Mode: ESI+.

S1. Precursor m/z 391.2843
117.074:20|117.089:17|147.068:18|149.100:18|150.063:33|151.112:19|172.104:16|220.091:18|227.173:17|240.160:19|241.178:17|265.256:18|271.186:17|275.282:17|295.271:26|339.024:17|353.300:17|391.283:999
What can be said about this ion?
Composition C22H40NaO4+; not identified further. Another ion of the same compound would help confirm this. RT 469 s.

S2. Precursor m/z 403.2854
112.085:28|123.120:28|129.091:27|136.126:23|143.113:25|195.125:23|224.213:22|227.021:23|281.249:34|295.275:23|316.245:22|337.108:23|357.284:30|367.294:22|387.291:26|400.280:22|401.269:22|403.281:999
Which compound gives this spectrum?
Best ion formula, uncertain: C23H40NaO4+. Another ion of the same compound would help confirm this. RT 472 s.

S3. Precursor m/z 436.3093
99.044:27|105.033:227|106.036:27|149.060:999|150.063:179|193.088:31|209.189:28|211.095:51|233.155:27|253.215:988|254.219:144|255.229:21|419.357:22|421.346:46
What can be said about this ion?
Likely formula C25H38O5 ([M+NH4]+, ion C25H42NO5+). Likely class: Benzene and substituted derivatives. (p = 0.89). RT 477 s.
Chance of each structure for C25H38O5 [M+NH4]+: CCCCC=CCCCCCCCC(=O)OCCOCCOC(=O)c1ccccc1 (in silico) 0.12; none of these 0.88

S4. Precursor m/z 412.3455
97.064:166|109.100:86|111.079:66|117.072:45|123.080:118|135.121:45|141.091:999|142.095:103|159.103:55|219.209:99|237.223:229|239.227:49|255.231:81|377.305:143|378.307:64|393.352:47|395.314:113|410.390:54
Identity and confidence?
Mass differences fit NH3 to 395.314, H2O + NH3 to 377.305. Best ion formula, uncertain: C24H46NO4+. A better scan would help confirm this. (p = 0.56). RT 478 s.

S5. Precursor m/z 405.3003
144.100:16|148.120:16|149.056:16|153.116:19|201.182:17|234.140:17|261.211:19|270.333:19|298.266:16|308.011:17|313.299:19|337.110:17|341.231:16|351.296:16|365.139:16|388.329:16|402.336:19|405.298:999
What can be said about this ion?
Best ion formula, uncertain: C23H42NaO4+. Another ion of the same compound would help confirm this. RT 486 s.

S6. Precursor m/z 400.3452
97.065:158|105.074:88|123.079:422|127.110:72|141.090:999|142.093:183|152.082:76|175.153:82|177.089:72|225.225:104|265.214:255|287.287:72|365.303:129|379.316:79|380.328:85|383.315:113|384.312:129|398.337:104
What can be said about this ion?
Mass differences fit NH3 to 383.315. Best ion formula, uncertain: C23H46NO4+. (p = 0.58). RT 486 s.

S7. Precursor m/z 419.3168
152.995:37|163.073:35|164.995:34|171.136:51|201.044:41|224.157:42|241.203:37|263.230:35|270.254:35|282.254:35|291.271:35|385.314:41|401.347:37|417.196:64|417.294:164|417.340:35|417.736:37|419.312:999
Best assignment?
Best ion formula, uncertain: C24H44NaO4+. Another ion of the same compound would help confirm this. RT 488 s.

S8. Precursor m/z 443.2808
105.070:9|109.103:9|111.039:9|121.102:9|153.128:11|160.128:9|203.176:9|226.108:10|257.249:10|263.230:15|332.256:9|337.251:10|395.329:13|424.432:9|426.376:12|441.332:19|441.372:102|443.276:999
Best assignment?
Best ion formula, uncertain: C25H40NaO5+. Another ion of the same compound would help confirm this. RT 495 s.

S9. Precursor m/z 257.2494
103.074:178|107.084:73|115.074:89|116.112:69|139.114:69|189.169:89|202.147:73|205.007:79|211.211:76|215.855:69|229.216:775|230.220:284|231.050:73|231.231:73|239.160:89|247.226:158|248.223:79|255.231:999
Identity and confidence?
Mass differences fit C2H4 to 229.216. Best ion formula, uncertain: C16H33O2+. Likely class: Fatty Acyls. (p = 0.69). RT 500 s.

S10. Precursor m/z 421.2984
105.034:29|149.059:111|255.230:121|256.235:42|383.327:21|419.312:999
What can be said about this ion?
Best ion formula, uncertain: C25H41O5+. Another ion of the same compound would help confirm this. Some main peaks are unassigned, so the spectrum may be mixed. RT 501 s.

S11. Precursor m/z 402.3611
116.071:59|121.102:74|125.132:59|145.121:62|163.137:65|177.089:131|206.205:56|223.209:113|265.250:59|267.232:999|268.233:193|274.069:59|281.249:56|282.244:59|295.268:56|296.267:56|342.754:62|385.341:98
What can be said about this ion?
Best ion formula, uncertain: C23H48NO4+. A better scan would help confirm this. Some main peaks are unassigned, so the spectrum may be mixed. RT 505 s.

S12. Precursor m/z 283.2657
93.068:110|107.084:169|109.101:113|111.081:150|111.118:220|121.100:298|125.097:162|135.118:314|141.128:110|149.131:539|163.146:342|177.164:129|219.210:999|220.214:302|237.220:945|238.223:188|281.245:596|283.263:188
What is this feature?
Likely formula C18H34O2 ([M+H]+, ion C18H35O2+). Likely class: Fatty Acyls. (p = 0.84). RT 507 s.

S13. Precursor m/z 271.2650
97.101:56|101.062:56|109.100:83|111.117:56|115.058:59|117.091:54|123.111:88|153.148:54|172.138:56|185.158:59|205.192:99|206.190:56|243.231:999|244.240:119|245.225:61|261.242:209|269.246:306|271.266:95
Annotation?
Mass differences fit C2H4 to 243.231. Best ion formula, uncertain: C17H35O2+. (p = 0.58). RT 510 s.
Chance of each structure for C17H34O2 [M+H]+: Ethyl pentadecanoate, CCCCCCCCCCCCCCC(=O)OCC 0.30; none of these 0.70

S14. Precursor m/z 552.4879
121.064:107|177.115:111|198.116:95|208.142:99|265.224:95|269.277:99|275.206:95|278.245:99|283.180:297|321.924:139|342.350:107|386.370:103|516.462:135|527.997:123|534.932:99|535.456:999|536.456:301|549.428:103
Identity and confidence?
Mass differences fit NH3 to 535.456, 2 H2O to 516.462. Likely formula C30H62O7 ([M+NH4]+, ion C30H66NO7+). Likely class: Organooxygen compounds. A better scan would help confirm this. (p = 0.83). RT 517 s.
Chance of each structure for C30H62O7 [M+NH4]+: CCCCCCCCCCCCCCCCCCOCCOCCOCCOCCOCCOCCO 0.39; none of these 0.61

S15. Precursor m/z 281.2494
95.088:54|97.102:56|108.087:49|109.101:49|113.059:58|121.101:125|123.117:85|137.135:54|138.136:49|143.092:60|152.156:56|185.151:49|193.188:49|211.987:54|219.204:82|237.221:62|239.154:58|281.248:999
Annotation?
Best ion formula, uncertain: C18H33O2+. RT 523 s.

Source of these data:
Organism: Homo sapiens
Instrument: maXis
Sample metadata: material: skin swab
Study: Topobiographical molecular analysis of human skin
